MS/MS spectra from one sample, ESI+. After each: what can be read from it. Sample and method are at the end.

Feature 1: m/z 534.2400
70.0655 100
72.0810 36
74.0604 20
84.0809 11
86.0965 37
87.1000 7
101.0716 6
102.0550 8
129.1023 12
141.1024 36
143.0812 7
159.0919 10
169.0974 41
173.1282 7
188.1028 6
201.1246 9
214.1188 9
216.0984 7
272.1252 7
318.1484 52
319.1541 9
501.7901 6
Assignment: Best ion formula, uncertain: C21H37N6O8S+. What was isolated is the M+1 isotope of that ion. (p = 0.57). Elutes at 0.9 min.

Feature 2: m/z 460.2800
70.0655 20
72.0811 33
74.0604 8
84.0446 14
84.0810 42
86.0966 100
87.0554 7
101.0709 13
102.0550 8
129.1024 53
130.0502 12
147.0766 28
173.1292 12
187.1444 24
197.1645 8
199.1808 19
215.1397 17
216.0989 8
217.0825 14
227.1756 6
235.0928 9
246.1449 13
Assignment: Best ion formula, uncertain: C21H44NNaO6P+. This spectrum alone may not be enough to confirm it. (p = 0.57). Elutes at 0.9 min.
Assigned peaks: 130.0502 = C5H8NO3+; 102.0550 = C4H8NO2+; 86.0966 = C5H12N+; 84.0810 = C5H10N+; 84.0446 = C4H6NO+; 74.0604 = C3H8NO+; 72.0811 = C4H10N+; 70.0655 = C4H8N+

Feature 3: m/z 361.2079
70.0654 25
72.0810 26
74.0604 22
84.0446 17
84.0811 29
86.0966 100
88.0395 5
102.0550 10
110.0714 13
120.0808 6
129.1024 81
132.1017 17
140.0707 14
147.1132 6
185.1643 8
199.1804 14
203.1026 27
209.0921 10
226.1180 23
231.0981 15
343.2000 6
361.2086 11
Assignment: Best ion formula, uncertain: C15H29N4O6+. (p = 0.56). Elutes at 0.9 min.
Assigned peaks: 361.2086 = C15H29N4O6+ precursor; 231.0981 = C9H15N2O5+; 226.1180 = C10H16N3O3+; 203.1026 = C8H15N2O4+; 199.1804 = C11H23N2O+; 185.1643 = C10H21N2O+; 147.1132 = C6H15N2O2+; 140.0707 = C7H10NO2+; 132.1017 = C6H14NO2+; 120.0808 = C8H10N+; 110.0714 = C5H8N3+; 102.0550 = C4H8NO2+; 88.0395 = C3H6NO2+; 86.0966 = C5H12N+; 84.0811 = C5H10N+; 84.0446 = C4H6NO+; 74.0604 = C3H8NO+; 72.0810 = C4H10N+; 70.0654 = C4H8N+

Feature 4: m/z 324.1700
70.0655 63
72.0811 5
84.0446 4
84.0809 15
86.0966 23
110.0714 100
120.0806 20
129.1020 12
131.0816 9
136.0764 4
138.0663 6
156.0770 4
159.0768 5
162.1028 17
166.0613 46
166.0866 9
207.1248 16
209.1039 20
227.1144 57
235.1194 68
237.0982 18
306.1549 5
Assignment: Low-mass fragments fit 162.1028 C9H12N3+, 138.0663 C6H8N3O+, 131.0816 C5H11N2O2+, 120.0806 C8H10N+, 110.0714 C5H8N3+, 86.0966 C5H12N+, 84.0809 C5H10N+, 72.0811 C4H10N+, 70.0655 C4H8N+. Possible markers: 120.0806 (phenylalanine immonium), 110.0714 (histidine immonium), 86.0966 (leucine or isoleucine immonium). Elutes at 1.0 min.

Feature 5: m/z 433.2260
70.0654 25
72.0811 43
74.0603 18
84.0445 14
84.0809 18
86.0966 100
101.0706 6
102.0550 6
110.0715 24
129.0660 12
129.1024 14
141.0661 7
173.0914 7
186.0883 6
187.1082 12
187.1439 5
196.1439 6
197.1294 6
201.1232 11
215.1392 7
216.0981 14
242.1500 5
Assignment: Low-mass fragments fit 141.0661 C6H9N2O2+, 129.0660 C5H9N2O2+, 110.0715 C5H8N3+, 102.0550 C4H8NO2+, 101.0706 C4H9N2O+, 86.0966 C5H12N+, 84.0809 C5H10N+, 84.0445 C4H6NO+, 74.0603 C3H8NO+, 72.0811 C4H10N+, 70.0654 C4H8N+. Possible markers: 110.0715 (histidine immonium), 86.0966 (leucine or isoleucine immonium), 84.0809 (lysine or pipecolate immonium). Elutes at 0.8 min.

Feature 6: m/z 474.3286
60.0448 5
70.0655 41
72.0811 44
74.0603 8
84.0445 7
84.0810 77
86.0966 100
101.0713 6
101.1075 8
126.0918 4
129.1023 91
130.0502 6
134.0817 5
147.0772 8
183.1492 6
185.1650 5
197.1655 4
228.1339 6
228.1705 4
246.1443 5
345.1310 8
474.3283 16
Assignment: Best ion formula, uncertain: C22H44N5O6+. (p = 0.58). Elutes at 0.9 min.
Assigned peaks: 474.3283 = C22H44N5O6+ precursor; 246.1443 = C10H20N3O4+; 228.1705 = C11H22N3O2+; 228.1339 = C10H18N3O3+; 197.1655 = C11H21N2O+; 185.1650 = C10H21N2O+; 183.1492 = C10H19N2O+; 147.0772 = C5H11N2O3+; 134.0817 = C5H12NO3+; 130.0502 = C5H8NO3+; 126.0918 = C7H12NO+; 101.1075 = C5H13N2+; 101.0713 = C4H9N2O+; 86.0966 = C5H12N+; 84.0810 = C5H10N+; 84.0445 = C4H6NO+; 74.0603 = C3H8NO+; 72.0811 = C4H10N+; 70.0655 = C4H8N+; 60.0448 = C2H6NO+

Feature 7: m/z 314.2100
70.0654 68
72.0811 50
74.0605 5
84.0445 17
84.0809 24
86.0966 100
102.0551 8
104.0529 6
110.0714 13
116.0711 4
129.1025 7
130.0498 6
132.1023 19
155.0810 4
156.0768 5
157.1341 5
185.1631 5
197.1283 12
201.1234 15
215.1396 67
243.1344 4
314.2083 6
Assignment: Likely formula C15H27N3O4 ([M+H]+, ion C15H28N3O4+). (p = 0.75). Elutes at 0.9 min.
Assigned peaks: 314.2083 = C15H28N3O4+ precursor; 243.1344 = C11H19N2O4+ loss of C4H9N; 215.1396 = C10H19N2O3+ loss of C5H9NO; 201.1234 = C9H17N2O3+; 197.1283 = C10H17N2O2+; 157.1341 = C8H17N2O+; 156.0768 = C6H10N3O2+; 155.0810 = C7H11N2O2+; 132.1023 = C6H14NO2+; 130.0498 = C5H8NO3+; 110.0714 = C5H8N3+; 102.0551 = C4H8NO2+; 86.0966 = C5H12N+; 84.0809 = C5H10N+; 84.0445 = C4H6NO+; 74.0605 = C3H8NO+; 72.0811 = C4H10N+; 70.0654 = C4H8N+

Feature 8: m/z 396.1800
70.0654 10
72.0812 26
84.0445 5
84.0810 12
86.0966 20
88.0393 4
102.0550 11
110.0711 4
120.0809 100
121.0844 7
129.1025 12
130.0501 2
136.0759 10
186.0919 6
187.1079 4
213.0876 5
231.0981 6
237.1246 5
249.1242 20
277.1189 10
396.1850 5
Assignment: Best ion formula, uncertain: C15H30N3O7S+. Another ion of the same compound would help confirm this. (p = 0.90). Elutes at 0.9 min.
Assigned peaks: 396.1850 = C15H30N3O7S+ precursor; 277.1189 = C14H17N2O4+; 249.1242 = C13H17N2O3+; 237.1246 = C12H17N2O3+; 231.0981 = C9H15N2O5+; 213.0876 = C9H13N2O4+; 187.1079 = C8H15N2O3+; 186.0919 = C12H12NO+; 136.0759 = C8H10NO+; 120.0809 = C8H10N+; 102.0550 = C4H8NO2+; 88.0393 = C3H6NO2+; 86.0966 = C5H12N+; 84.0810 = C5H10N+; 84.0445 = C4H6NO+; 72.0812 = C4H10N+; 70.0654 = C4H8N+

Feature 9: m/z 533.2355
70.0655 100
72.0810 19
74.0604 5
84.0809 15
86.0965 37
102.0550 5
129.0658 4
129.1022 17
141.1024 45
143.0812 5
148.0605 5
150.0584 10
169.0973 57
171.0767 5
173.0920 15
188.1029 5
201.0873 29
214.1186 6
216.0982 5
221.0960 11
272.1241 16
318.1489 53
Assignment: Likely formula C21H36N6O8S ([M+H]+, ion C21H37N6O8S+). (p = 0.75). Elutes at 0.9 min.
Assigned peaks: 318.1489 = C13H24N3O4S+; 272.1241 = C11H18N3O5+; 216.0982 = C8H14N3O4+; 214.1186 = C9H16N3O3+; 201.0873 = C8H13N2O4+; 188.1029 = C7H14N3O3+; 173.0920 = C7H13N2O3+; 171.0767 = C7H11N2O3+; 169.0973 = C8H13N2O2+; 150.0584 = C5H12NO2S+; 148.0605 = C5H10NO4+; 143.0812 = C6H11N2O2+; 141.1024 = C7H13N2O+; 129.0658 = C5H9N2O2+; 102.0550 = C4H8NO2+; 86.0965 = C5H12N+; 84.0809 = C5H10N+; 74.0604 = C3H8NO+; 72.0810 = C4H10N+; 70.0655 = C4H8N+
Candidates for C21H36N6O8S [M+H]+, with the chance of each: CSCCC(NC(=O)C(C)NC(=O)C1CCCN1C(=O)C(NC(=O)C(N)CC(N)=O)C(C)O)C(=O)O (in silico), p=11%; other, p=89%

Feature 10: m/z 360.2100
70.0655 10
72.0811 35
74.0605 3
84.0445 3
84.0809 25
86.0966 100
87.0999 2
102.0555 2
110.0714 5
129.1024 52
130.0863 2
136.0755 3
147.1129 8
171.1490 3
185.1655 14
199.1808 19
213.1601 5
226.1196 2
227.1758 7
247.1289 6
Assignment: Low-mass fragments fit 147.1129 C6H15N2O2+, 86.0966 C5H12N+, 84.0809 C5H10N+, 72.0811 C4H10N+, 70.0655 C4H8N+. Possible markers: 86.0966 (leucine or isoleucine immonium), 84.0809 (lysine or pipecolate immonium). Tentative formulas, best first: C20H30N3OS+ 0.15. Elutes at 1.0 min.

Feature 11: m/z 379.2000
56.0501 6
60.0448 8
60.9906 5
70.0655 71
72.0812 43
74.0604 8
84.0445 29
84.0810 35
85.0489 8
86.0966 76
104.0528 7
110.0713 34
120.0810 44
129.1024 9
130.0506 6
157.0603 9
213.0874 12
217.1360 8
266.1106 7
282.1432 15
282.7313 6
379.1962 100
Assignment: Low-mass fragments fit 157.0603 C6H9N2O3+, 130.0506 C5H8NO3+, 120.0810 C8H10N+, 110.0713 C5H8N3+, 86.0966 C5H12N+, 84.0810 C5H10N+, 84.0445 C4H6NO+, 74.0604 C3H8NO+, 72.0812 C4H10N+, 70.0655 C4H8N+, 60.0448 C2H6NO+, 56.0501 C3H6N+. Possible markers: 120.0810 (phenylalanine immonium), 110.0713 (histidine immonium), 86.0966 (leucine or isoleucine immonium). Elutes at 0.8 min.

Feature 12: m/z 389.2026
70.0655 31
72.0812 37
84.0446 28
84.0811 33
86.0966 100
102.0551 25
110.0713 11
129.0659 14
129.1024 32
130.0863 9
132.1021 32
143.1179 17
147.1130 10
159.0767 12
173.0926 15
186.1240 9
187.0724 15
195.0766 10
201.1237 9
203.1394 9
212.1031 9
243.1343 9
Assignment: Likely formula C16H28N4O7 ([M+H]+, ion C16H29N4O7+). This scan alone may not settle the call. (p = 0.85). Elutes at 1.0 min.
Assigned peaks: 243.1343 = C11H19N2O4+; 212.1031 = C9H14N3O3+; 203.1394 = C9H19N2O3+; 201.1237 = C9H17N2O3+; 195.0766 = C9H11N2O3+; 187.0724 = C7H11N2O4+; 186.1240 = C8H16N3O2+; 173.0926 = C7H13N2O3+; 159.0767 = C6H11N2O3+; 147.1130 = C6H15N2O2+; 143.1179 = C7H15N2O+; 132.1021 = C6H14NO2+; 130.0863 = C6H12NO2+; 129.0659 = C5H9N2O2+; 110.0713 = C5H8N3+; 102.0551 = C4H8NO2+; 86.0966 = C5H12N+; 84.0811 = C5H10N+; 84.0446 = C4H6NO+; 72.0812 = C4H10N+; 70.0655 = C4H8N+

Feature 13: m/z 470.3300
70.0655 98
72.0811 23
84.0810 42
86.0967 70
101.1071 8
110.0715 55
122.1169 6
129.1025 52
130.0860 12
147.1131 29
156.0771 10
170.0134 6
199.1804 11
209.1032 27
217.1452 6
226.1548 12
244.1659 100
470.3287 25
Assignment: Low-mass fragments fit 156.0771 C6H10N3O2+, 147.1131 C6H15N2O2+, 110.0715 C5H8N3+, 101.1071 C5H13N2+, 86.0967 C5H12N+, 84.0810 C5H10N+, 72.0811 C4H10N+, 70.0655 C4H8N+. Possible markers: 110.0715 (histidine immonium), 86.0967 (leucine or isoleucine immonium), 84.0810 (lysine or pipecolate immonium). Elutes at 0.9 min.

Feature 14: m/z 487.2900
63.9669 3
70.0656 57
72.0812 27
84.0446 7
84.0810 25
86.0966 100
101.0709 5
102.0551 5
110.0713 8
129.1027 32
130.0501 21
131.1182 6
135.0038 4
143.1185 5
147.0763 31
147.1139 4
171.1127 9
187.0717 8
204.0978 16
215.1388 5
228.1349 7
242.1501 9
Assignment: Low-mass fragments fit 147.0763 C5H11N2O3+, 143.1185 C7H15N2O+, 131.1182 C6H15N2O+, 130.0501 C5H8NO3+, 110.0713 C5H8N3+, 101.0709 C4H9N2O+, 86.0966 C5H12N+, 84.0810 C5H10N+, 84.0446 C4H6NO+, 72.0812 C4H10N+, 70.0656 C4H8N+. Possible markers: 86.0966 (leucine or isoleucine immonium), 84.0810 (lysine or pipecolate immonium), 70.0656 (proline immonium). Elutes at 1.0 min.

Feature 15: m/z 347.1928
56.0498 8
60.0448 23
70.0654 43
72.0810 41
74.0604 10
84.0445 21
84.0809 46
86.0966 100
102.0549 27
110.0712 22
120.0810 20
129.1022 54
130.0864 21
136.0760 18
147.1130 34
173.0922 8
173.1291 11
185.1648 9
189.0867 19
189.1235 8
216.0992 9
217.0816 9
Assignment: Likely formula C14H26N4O6 ([M+H]+, ion C14H27N4O6+). (p = 0.87). Elutes at 0.9 min.
Assigned peaks: 217.0816 = C8H13N2O5+; 189.1235 = C8H17N2O3+; 189.0867 = C7H13N2O4+; 185.1648 = C10H21N2O+; 173.1291 = C8H17N2O2+; 173.0922 = C7H13N2O3+; 147.1130 = C6H15N2O2+; 136.0760 = C8H10NO+; 130.0864 = C6H12NO2+; 120.0810 = C8H10N+; 110.0712 = C5H8N3+; 102.0549 = C4H8NO2+; 86.0966 = C5H12N+; 84.0809 = C5H10N+; 84.0445 = C4H6NO+; 74.0604 = C3H8NO+; 72.0810 = C4H10N+; 70.0654 = C4H8N+; 60.0448 = C2H6NO+; 56.0498 = C3H6N+

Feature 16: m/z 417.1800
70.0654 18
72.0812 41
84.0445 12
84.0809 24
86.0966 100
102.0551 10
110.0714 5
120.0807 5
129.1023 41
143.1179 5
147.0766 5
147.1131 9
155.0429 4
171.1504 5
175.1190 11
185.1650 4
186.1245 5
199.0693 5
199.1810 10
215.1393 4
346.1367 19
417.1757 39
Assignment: Best ion formula, uncertain: C17H29N4O6S+. Another ion of the same compound would help confirm this. (p = 0.59). Elutes at 0.9 min.
Assigned peaks: 417.1757 = C17H29N4O6S+ precursor; 199.1810 = C11H23N2O+; 186.1245 = C8H16N3O2+; 185.1650 = C10H21N2O+; 175.1190 = C6H15N4O2+; 147.1131 = C6H15N2O2+; 147.0766 = C5H11N2O3+; 143.1179 = C7H15N2O+; 120.0807 = C8H10N+; 110.0714 = C5H8N3+; 102.0551 = C4H8NO2+; 86.0966 = C5H12N+; 84.0809 = C5H10N+; 84.0445 = C4H6NO+; 72.0812 = C4H10N+; 70.0654 = C4H8N+

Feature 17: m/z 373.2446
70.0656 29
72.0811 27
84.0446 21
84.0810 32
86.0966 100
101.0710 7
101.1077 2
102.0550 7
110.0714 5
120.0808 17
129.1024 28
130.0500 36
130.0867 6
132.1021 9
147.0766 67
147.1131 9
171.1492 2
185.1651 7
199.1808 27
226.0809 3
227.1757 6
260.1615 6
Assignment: [M+H]+ of C17H32N4O5; a weak lead is Ile-Ile-Gln, CCC(C)C(N)C(=O)NC(C(=O)NC(CCC(N)=O)C(=O)O)C(C)CC or something close to it. (p = 0.52). Elutes at 0.9 min.
Assigned peaks: 260.1615 = C11H22N3O4+; 227.1757 = C12H23N2O2+; 199.1808 = C11H23N2O+; 185.1651 = C10H21N2O+; 147.1131 = C6H15N2O2+; 147.0766 = C5H11N2O3+; 132.1021 = C6H14NO2+; 130.0867 = C6H12NO2+; 130.0500 = C5H8NO3+; 120.0808 = C8H10N+; 110.0714 = C5H8N3+; 102.0550 = C4H8NO2+; 101.0710 = C4H9N2O+; 86.0966 = C5H12N+; 84.0810 = C5H10N+; 84.0446 = C4H6NO+; 72.0811 = C4H10N+; 70.0656 = C4H8N+
Candidates for C17H32N4O5 [M+H]+, with the chance of each: Ile-Ile-Gln, CCC(C)C(N)C(=O)NC(C(=O)NC(CCC(N)=O)C(=O)O)C(C)CC, p=16%; Ile-Leu-Gln, CCC(C)C(N)C(=O)NC(CC(C)C)C(=O)NC(CCC(N)=O)C(=O)O, p=5%; Leu-Ile-Gln, CCC(C)C(NC(=O)C(N)CC(C)C)C(=O)NC(CCC(N)=O)C(=O)O, p=4%; Leu-Leu-Gln, CC(C)CC(N)C(=O)NC(CC(C)C)C(=O)NC(CCC(N)=O)C(=O)O, p=4%; other, p=71%

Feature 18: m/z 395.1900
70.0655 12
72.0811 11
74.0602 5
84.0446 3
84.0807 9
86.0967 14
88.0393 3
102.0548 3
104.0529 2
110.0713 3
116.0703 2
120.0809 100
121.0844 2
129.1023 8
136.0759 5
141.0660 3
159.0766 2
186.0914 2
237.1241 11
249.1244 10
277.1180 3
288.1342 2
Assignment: Best ion formula, uncertain: C16H28N4NaO6+. Another ion of the same compound would help confirm this. (p = 0.50). Elutes at 1.0 min.
Assigned peaks: 249.1244 = C13H17N2O3+; 237.1241 = C12H17N2O3+; 136.0759 = C8H10NO+; 120.0809 = C8H10N+; 86.0967 = C5H12N+; 84.0807 = C5H10N+; 74.0602 = C3H8NO+; 72.0811 = C4H10N+; 70.0655 = C4H8N+

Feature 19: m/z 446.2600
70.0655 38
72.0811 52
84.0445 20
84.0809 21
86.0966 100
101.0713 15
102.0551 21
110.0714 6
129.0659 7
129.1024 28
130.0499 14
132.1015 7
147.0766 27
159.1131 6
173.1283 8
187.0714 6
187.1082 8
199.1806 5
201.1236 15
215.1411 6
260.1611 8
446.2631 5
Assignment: Likely formula C19H35N5O7 ([M+H]+, ion C19H36N5O7+). This scan alone may not settle the call. (p = 0.86). Elutes at 1.0 min.
Assigned peaks: 446.2631 = C19H36N5O7+ precursor; 260.1611 = C11H22N3O4+; 201.1236 = C9H17N2O3+; 199.1806 = C11H23N2O+; 187.1082 = C8H15N2O3+; 187.0714 = C7H11N2O4+; 173.1283 = C8H17N2O2+; 159.1131 = C7H15N2O2+; 147.0766 = C5H11N2O3+; 132.1015 = C6H14NO2+; 130.0499 = C5H8NO3+; 129.0659 = C5H9N2O2+; 110.0714 = C5H8N3+; 102.0551 = C4H8NO2+; 101.0713 = C4H9N2O+; 86.0966 = C5H12N+; 84.0809 = C5H10N+; 84.0445 = C4H6NO+; 72.0811 = C4H10N+; 70.0655 = C4H8N+
Candidates for C19H35N5O7 [M+H]+, with the chance of each: CC(C)CC(NC(=O)C(CO)NC(=O)C(CCC(N)=O)NC(=O)C(N)C(C)C)C(=O)O (in silico), p=8%; CCC(C)C(NC(=O)C(CO)NC(=O)C(CCC(N)=O)NC(=O)C(N)C(C)C)C(=O)O (in silico), p=4%; other, p=88%

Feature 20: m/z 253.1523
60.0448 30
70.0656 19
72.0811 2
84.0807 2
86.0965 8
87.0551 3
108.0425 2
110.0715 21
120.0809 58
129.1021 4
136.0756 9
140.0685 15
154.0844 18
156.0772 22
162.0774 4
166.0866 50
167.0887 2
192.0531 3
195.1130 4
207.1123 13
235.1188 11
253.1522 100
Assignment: Likely formula C11H22N2O3 ([M+Na]+, ion C11H22N2NaO3+). Likely class: Carboxylic acids and derivatives. (p = 0.80). Elutes at 0.8 min.
Assigned peaks: 253.1522 = C11H22N2NaO3+ precursor; 166.0866 = C9H12NO2+ loss of C2H10NNaO; 154.0844 = C6H13NNaO2+ loss of C5H9NO; 140.0685 = C5H11NNaO2+; 136.0756 = C8H10NO+; 120.0809 = C8H10N+; 87.0551 = C3H7N2O+; 86.0965 = C5H12N+; 70.0656 = C4H8N+; 60.0448 = C2H6NO+

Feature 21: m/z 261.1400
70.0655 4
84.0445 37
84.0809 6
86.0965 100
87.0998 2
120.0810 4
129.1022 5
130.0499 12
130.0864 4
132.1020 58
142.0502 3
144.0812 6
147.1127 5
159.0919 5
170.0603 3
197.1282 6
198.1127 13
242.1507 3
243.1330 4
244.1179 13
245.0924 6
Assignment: Low-mass fragments fit 132.1020 C6H14NO2+, 86.0965 C5H12N+, 84.0809 C5H10N+, 84.0445 C4H6NO+. Possible markers: 86.0965 (leucine or isoleucine immonium), 84.0445 (glutamate or glutamine fragment). Elutes at 0.8 min.

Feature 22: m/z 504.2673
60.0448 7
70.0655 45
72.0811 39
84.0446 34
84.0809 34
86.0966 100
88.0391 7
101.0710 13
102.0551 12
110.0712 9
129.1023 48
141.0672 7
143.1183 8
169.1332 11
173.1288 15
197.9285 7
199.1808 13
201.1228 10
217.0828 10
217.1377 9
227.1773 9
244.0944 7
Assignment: Best ion formula, uncertain: C21H38N5O9+. Another ion of the same compound would help confirm this. (p = 0.62). Elutes at 0.9 min.
Assigned peaks: 217.0828 = C8H13N2O5+; 201.1228 = C9H17N2O3+; 199.1808 = C11H23N2O+; 173.1288 = C8H17N2O2+; 169.1332 = C9H17N2O+; 143.1183 = C7H15N2O+; 110.0712 = C5H8N3+; 102.0551 = C4H8NO2+; 101.0710 = C4H9N2O+; 88.0391 = C3H6NO2+; 86.0966 = C5H12N+; 84.0809 = C5H10N+; 84.0446 = C4H6NO+; 72.0811 = C4H10N+; 70.0655 = C4H8N+; 60.0448 = C2H6NO+

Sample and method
Sample origin: Mus musculus
MS platform: Q Exactive
Sample: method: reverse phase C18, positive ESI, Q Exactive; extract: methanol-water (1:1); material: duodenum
Dataset: ABX 3D Mouse Plates 1-16
